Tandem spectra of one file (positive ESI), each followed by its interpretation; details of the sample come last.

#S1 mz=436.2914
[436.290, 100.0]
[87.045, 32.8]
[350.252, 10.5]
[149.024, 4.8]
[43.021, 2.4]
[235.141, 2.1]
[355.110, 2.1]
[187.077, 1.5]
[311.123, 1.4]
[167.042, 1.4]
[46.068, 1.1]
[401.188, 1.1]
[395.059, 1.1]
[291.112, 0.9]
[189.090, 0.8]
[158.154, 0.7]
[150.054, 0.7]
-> By mass alone: 87.045 C4H7O2+. Ranked ion formulas (unconfirmed): C21H42NO8+, score 0.33. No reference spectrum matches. tR 3.3 min.

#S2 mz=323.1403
[147.045, 100.0] <C9H7O2+>
[221.879, 35.1]
[91.059, 31.5]
[144.043, 17.0]
[119.046, 7.7] <C3H7N2O3+>
[160.082, 6.0]
-> Tentatively N-(p-Coumaroyl) serotonin, O=C(C=Cc1ccc(O)cc1)NCCc1c[nH]c2ccc(O)cc12 (C19H18N2O3, [M+H]+). Likely class: Indoles and derivatives. Estimated probability 0.69. tR 3.3 min.
Chance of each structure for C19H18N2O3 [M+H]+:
  N-(p-Coumaroyl) serotonin, O=C(C=Cc1ccc(O)cc1)NCCc1c[nH]c2ccc(O)cc12 69%
  O=C(C=Cc1ccc(O)cc1)NCCc1c[nH]c2cc(O)ccc12 4%
  not listed 27%

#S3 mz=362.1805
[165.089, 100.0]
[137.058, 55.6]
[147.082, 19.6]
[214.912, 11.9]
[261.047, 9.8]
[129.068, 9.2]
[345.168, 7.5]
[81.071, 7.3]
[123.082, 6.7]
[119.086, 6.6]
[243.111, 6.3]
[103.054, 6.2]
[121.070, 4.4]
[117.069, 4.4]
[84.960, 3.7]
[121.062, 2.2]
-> By mass alone: 119.086 C9H11+, 103.054 C8H7+, 81.071 C6H9+. No formula scored well. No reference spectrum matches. tR 3.4 min.

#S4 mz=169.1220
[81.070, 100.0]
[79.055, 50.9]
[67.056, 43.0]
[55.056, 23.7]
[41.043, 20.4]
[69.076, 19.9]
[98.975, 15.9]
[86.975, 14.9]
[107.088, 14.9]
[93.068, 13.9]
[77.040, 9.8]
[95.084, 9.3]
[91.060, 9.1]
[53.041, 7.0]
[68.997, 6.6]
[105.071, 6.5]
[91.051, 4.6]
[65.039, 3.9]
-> Composition C10H17O2+; not identified further. Another ion of the same compound would help confirm this. tR 3.4 min.

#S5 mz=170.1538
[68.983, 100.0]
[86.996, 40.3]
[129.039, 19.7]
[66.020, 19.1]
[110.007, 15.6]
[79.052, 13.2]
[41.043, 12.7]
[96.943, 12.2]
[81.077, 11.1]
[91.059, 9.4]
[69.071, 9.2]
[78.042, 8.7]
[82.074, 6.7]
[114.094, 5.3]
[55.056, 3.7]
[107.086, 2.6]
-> Composition C10H20NO+; not identified further. Much of the strong signal is not assigned to this ion. tR 3.4 min.

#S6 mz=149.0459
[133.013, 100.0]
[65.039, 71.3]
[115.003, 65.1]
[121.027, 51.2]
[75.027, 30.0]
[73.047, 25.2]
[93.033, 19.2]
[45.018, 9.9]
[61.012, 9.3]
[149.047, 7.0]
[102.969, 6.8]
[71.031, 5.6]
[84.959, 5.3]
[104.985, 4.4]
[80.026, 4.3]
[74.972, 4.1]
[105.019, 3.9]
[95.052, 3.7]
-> Best ion formula, uncertain: C6H5N4O+. Much of the strong signal is not assigned to this ion. tR 3.5 min.

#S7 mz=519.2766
[229.141, 100.0] <C10H22NaO4+>
[281.051, 15.7] <C9H13O10+>
[415.048, 11.3]
[147.064, 9.9]
[326.964, 9.5]
[415.023, 5.4]
[265.016, 5.2] <C6H10NaO10+>
[340.997, 4.3]
[73.049, 2.2]
[313.133, 2.1]
-> Best ion formula, uncertain: C23H44NaO11+. Another ion of the same compound would help confirm this. Estimated probability 0.79. tR 3.7 min.

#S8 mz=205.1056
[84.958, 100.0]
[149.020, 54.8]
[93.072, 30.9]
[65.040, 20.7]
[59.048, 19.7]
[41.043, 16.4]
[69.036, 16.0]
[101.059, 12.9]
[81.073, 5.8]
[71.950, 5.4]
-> Best ion formula, uncertain: C9H17O5+. The call may need more than this one scan. Much of the strong signal is not assigned to this ion. tR 3.7 min.

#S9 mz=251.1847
[45.036, 100.0]
[89.060, 99.2] <C4H9O2+>
[101.096, 26.0] <C6H13O+>
[133.086, 17.0] <C6H13O3+>
[57.071, 14.9] <C4H9+>
[73.064, 13.0] <C4H9O+>
[55.057, 8.7]
[83.087, 8.4] <C6H11+>
[145.122, 8.2] <C8H17O2+>
[41.042, 6.4]
[195.121, 4.8]
[115.053, 4.1]
[177.116, 4.0]
[59.050, 3.8]
[43.021, 2.9]
[145.065, 2.7]
-> Composition C12H27O5+; not identified further. Likely class: Organooxygen compounds. Estimated probability 1.00. tR 3.7 min.

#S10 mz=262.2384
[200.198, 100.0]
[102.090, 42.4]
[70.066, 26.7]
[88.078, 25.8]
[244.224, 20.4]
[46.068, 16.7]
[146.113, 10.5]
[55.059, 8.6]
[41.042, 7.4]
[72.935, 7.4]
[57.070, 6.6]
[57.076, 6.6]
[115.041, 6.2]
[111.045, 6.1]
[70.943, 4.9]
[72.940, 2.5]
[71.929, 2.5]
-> By mass alone: 57.070 C4H9+. No formula scored well. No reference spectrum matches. tR 3.7 min.

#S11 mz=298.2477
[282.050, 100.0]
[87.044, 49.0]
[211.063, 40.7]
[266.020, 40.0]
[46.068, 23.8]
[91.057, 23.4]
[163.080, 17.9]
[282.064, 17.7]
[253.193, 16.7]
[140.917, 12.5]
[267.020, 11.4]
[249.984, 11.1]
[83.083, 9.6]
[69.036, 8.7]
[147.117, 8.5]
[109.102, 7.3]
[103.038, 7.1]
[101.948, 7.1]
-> By mass alone: 109.102 C8H13+, 87.044 C4H7O2+. No formula scored well. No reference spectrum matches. tR 3.7 min.

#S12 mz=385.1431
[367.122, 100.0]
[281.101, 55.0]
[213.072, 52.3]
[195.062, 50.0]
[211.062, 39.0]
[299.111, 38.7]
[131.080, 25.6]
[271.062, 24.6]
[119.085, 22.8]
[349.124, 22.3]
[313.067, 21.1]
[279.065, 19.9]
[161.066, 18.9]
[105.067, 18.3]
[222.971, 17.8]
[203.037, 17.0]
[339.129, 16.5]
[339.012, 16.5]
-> Mass differences fit 2 H2O to 349.124. No formula scored well. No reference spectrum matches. tR 3.8 min.

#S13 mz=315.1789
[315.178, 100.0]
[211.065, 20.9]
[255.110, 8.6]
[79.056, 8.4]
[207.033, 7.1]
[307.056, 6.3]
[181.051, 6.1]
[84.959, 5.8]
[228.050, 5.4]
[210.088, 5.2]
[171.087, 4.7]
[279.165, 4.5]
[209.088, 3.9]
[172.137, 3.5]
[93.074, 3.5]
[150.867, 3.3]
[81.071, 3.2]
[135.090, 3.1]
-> By mass alone: 171.087 C6H11N4O2+, 81.071 C6H9+. No formula scored well. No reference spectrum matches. tR 3.8 min.

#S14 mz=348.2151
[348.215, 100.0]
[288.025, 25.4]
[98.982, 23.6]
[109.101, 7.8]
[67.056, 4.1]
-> Best ion formula, uncertain: C18H31NNaO4+. Another ion of the same compound would help confirm this. tR 3.9 min.

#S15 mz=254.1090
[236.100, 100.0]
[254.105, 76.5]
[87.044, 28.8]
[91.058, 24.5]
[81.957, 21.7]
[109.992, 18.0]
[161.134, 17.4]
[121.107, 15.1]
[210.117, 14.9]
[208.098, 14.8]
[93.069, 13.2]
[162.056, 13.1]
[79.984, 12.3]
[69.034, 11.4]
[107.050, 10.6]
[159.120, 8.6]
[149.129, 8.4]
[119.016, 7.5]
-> Mass differences fit H2O to 236.100. No formula scored well. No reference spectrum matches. tR 3.9 min.

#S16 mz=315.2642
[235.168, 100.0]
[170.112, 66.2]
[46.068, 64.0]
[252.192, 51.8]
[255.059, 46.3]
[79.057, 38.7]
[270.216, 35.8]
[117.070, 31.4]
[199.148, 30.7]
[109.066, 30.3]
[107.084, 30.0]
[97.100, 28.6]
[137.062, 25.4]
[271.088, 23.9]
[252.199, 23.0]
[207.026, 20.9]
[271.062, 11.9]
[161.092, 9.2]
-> By mass alone: 161.092 C6H13N2O3+, 109.066 C7H9O+, 97.100 C7H13+. No formula scored well. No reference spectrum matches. tR 4.0 min.

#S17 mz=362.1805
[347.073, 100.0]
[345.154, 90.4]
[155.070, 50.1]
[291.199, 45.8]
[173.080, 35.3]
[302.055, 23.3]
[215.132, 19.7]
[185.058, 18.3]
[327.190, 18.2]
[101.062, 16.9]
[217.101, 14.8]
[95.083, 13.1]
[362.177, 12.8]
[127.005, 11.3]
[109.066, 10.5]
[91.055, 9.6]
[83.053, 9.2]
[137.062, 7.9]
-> Composition C16H28NO8+; not identified further. This scan alone may not settle the call. tR 4.0 min.

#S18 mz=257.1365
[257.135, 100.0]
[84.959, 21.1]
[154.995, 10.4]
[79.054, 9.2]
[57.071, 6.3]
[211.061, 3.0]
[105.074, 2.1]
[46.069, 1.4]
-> Composition C11H22NaO5+; not identified further. Another ion of the same compound would help confirm this. tR 4.1 min.

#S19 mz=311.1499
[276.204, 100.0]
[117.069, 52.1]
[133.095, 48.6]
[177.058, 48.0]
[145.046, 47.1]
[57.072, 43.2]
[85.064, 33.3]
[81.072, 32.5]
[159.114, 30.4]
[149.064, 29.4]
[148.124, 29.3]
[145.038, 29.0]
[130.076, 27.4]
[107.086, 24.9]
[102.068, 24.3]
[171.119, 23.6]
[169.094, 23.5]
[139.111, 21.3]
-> Best ion formula, uncertain: C16H23O6+. Much of the strong signal is not assigned to this ion. tR 4.1 min.

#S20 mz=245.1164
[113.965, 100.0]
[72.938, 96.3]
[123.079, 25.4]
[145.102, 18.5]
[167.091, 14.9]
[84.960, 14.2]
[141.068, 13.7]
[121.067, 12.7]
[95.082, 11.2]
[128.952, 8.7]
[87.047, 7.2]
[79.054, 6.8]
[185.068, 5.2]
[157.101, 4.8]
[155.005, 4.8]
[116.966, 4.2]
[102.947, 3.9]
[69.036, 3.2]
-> Likely inorganic or metal-containing ion. Estimated probability 0.80. tR 4.2 min.

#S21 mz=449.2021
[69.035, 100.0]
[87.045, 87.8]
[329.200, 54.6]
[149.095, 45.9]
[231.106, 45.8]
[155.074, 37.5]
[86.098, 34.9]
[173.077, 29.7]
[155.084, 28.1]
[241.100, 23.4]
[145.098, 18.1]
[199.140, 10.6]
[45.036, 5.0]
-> By mass alone: 87.045 C4H7O2+, 86.098 C5H12N+. Possible markers: 86.098 (leucine or isoleucine immonium). No formula scored well. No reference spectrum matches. tR 4.2 min.

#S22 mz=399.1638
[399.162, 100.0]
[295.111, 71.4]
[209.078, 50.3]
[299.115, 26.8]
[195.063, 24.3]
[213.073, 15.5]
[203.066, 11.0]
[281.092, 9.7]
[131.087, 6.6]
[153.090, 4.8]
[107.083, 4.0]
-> Likely formula C17H28O9 ([M+Na]+, ion C17H28NaO9+). tR 4.3 min.

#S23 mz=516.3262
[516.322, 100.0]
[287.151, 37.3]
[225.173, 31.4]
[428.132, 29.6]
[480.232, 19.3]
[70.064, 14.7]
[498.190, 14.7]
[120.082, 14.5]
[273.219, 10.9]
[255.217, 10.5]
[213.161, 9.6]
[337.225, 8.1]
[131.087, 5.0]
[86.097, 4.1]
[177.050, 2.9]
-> By mass alone: 120.082 C8H10N+, 86.097 C5H12N+. Possible markers: 120.082 (phenylalanine immonium). No formula scored well. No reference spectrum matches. tR 4.3 min.

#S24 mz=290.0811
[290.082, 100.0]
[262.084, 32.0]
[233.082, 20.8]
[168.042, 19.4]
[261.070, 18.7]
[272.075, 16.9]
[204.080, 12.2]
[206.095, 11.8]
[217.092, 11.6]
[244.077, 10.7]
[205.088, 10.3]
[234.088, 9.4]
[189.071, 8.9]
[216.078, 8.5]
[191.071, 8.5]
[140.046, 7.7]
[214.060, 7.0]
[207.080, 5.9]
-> Best ion formula, uncertain: C18H12NO3+. This scan alone may not settle the call. tR 4.4 min.

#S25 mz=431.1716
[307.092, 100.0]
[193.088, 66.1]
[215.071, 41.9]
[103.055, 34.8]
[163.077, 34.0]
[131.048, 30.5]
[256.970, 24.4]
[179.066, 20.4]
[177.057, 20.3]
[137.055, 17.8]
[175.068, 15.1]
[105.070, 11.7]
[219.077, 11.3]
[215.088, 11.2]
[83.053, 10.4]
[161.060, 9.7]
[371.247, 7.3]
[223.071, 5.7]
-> By mass alone: 105.070 C8H9+, 103.055 C8H7+. No formula scored well. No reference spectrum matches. tR 4.4 min.

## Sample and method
Instrument: TripleTOF 5600
Sample: method: positive mode, TripleTOF 5600; run type: pooled QC
Study: Nitrogen deposition soil samples
Tags: untargeted soil metabolomics
Repository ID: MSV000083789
